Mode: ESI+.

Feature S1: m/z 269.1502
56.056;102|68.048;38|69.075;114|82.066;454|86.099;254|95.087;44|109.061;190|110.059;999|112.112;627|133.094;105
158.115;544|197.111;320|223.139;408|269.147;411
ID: Fragments with one fitting formula: 112.112 C7H14N+, 82.066 C5H8N+. No confident formula. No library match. Elutes at 12.7 min.

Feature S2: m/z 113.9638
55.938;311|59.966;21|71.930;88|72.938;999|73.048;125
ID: Reads as inorganic or metal-containing ion. Confidence 0.80. Elutes at 12.9 min.

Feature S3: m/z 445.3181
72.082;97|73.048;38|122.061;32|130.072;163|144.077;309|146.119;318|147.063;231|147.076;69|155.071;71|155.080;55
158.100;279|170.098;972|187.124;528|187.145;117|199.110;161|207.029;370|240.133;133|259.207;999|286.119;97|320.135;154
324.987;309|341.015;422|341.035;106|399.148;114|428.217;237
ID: Fragments with one fitting formula: 170.098 C12H12N+, 155.071 C8H11O3+, 147.076 C5H11N2O3+, 146.119 C7H16NO2+. No confident formula. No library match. Elutes at 12.7 min.

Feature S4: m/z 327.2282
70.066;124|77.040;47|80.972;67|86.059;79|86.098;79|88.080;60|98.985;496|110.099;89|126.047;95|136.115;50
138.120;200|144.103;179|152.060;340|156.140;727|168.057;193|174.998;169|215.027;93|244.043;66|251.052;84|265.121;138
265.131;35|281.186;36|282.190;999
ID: Fragments with one fitting formula: 144.103 C7H14NO2+, 86.059 C4H8NO+, 70.066 C4H8N+. No confident formula. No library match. Elutes at 12.8 min.

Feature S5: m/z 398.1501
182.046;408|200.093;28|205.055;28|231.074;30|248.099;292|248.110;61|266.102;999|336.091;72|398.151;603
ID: [M+H]+ of C16H23N5O5S, probably 2-Methylthioribosyl-trans-zeatin, CSc1nc(NCC=C(C)CO)c2ncn(C3OC(CO)C(O)C3O)c2n1. Confidence 0.70. Elutes at 13.0 min.
Peaks: 248.099: C7H14N5O5+; 248.110: C14H18NOS+; 398.151: C16H24N5O5S+ (precursor)
Structure candidates for C16H23N5O5S [M+H]+, most likely first: 70% 2-Methylthioribosyl-trans-zeatin, CSc1nc(NCC=C(C)CO)c2ncn(C3OC(CO)C(O)C3O)c2n1; 30% something else

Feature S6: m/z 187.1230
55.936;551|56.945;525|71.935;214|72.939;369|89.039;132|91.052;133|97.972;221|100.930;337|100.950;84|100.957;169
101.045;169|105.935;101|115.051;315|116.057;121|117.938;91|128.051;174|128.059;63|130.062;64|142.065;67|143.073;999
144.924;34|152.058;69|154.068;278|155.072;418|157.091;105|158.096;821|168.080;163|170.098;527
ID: C12H15N2+; most likely C12H14N2 as [M+H]+. No structure assigned. Some main peaks are unassigned, so the spectrum may be mixed. Elutes at 12.9 min.

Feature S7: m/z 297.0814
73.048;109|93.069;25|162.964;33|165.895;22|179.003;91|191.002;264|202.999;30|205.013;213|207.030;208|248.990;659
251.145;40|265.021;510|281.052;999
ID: Reads as siloxane background ion. Confidence 0.95. Elutes at 12.8 min.

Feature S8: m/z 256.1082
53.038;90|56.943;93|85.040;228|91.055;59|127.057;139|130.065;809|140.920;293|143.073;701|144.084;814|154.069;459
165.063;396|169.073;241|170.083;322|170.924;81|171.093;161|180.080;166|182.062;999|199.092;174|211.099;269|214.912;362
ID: Fragments with one fitting formula: 130.065 C9H8N+, 91.055 C7H7+, 85.040 C3H5N2O+. Possible markers: 130.065 (indole methylene). No confident formula. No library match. Elutes at 13.0 min.

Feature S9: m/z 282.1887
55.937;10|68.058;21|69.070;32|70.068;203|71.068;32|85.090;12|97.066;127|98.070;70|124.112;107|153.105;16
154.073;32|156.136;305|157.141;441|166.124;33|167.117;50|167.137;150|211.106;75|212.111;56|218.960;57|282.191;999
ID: Ion formula probably C15H25N2O3+. The selected precursor is its M+1 isotope peak. Elutes at 12.8 min.

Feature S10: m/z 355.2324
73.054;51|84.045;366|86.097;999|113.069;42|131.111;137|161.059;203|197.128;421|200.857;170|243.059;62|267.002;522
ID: Fragments with one fitting formula: 86.097 C5H12N+, 84.045 C4H6NO+. Possible markers: 86.097 (leucine or isoleucine immonium), 84.045 (glutamate or glutamine fragment). No confident formula. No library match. Elutes at 12.7 min.

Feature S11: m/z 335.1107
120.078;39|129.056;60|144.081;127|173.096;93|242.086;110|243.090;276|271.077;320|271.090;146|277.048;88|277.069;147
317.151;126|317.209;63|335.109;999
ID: Fragments with one fitting formula: 144.081 C10H10N+, 129.056 C6H9O3+. No confident formula. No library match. Elutes at 12.9 min.

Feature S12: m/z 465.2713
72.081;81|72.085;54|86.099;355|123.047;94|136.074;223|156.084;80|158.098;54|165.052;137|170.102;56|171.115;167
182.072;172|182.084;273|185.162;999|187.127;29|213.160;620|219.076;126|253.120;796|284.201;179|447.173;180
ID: Fragments with one fitting formula: 158.098 C11H12N+, 72.081 C4H10N+. No confident formula. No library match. Elutes at 12.9 min.

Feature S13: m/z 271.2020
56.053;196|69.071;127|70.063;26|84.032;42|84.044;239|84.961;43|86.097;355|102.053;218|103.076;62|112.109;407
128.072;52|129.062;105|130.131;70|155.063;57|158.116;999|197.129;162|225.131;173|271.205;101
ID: Fragments with one fitting formula: 128.072 C6H10NO2+, 86.097 C5H12N+, 84.044 C4H6NO+, 69.071 C5H9+. Possible markers: 86.097 (leucine or isoleucine immonium), 84.044 (glutamate or glutamine fragment). No confident formula. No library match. Elutes at 12.9 min.

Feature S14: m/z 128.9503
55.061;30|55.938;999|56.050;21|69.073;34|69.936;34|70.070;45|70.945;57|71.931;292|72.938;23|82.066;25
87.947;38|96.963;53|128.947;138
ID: Reads as inorganic or metal-containing ion. Confidence 0.80. Elutes at 12.8 min.

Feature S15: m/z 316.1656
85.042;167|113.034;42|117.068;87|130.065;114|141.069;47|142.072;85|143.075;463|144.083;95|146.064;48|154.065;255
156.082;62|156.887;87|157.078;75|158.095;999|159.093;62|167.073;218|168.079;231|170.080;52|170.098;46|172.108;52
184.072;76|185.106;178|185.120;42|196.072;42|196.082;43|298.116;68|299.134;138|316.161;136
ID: Ion formula probably C17H22N3O3+. Confidence 0.68. Elutes at 12.8 min.
Peaks: 113.034: C4H5N2O2+; 130.065: C9H8N+; 141.069: C11H9+; 154.065: C11H8N+; 156.082: C11H10N+; 167.073: C12H9N+•; 168.079: C9H12O3+•; 172.108: C7H14N3O2+; 184.072: C7H10N3O3+; 196.072: C8H10N3O3+

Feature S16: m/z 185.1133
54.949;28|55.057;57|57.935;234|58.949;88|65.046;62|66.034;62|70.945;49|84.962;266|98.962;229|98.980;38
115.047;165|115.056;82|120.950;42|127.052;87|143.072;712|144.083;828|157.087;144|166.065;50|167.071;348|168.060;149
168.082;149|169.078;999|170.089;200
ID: No confident formula. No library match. Elutes at 12.9 min.

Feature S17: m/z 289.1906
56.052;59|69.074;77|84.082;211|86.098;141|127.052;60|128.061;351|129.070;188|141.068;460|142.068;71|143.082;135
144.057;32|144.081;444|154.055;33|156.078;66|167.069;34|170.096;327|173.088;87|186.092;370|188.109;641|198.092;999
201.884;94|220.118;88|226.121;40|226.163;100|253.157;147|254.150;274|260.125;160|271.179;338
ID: C17H25N2O2+; most likely C17H24N2O2 as [M+H]+. No structure assigned. Elutes at 12.8 min.

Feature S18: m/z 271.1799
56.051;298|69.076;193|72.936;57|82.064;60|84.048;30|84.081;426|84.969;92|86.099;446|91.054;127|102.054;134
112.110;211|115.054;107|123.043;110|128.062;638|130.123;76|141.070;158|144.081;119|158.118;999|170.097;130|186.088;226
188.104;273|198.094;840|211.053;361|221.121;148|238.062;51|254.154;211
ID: Ion formula probably C17H23N2O+. Some main peaks are unassigned, so the spectrum may be mixed. Elutes at 12.8 min.

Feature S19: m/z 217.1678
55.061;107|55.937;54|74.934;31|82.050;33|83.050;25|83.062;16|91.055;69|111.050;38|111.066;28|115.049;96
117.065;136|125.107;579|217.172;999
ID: Fragments with one fitting formula: 125.107 C7H13N2+. No confident formula. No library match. Elutes at 12.8 min.

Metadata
Source given for the study: vinegar
Acquired on: Agilent 5977B,  TripleTOF5600
Material: commercial vinegar
Project: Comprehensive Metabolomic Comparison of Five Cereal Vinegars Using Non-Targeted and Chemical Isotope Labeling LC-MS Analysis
Keywords: GC-MS, LC-MS
